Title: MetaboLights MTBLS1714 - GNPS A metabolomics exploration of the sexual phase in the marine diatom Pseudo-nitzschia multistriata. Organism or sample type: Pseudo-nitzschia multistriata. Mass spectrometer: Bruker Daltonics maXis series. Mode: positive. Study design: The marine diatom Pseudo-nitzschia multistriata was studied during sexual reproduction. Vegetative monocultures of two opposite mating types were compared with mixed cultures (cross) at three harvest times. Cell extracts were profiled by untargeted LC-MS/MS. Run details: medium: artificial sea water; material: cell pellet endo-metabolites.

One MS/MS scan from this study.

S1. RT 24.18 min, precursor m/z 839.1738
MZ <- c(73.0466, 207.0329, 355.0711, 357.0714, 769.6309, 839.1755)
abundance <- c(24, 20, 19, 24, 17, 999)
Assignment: Reads as siloxane background ion. This scan alone may not settle the call.
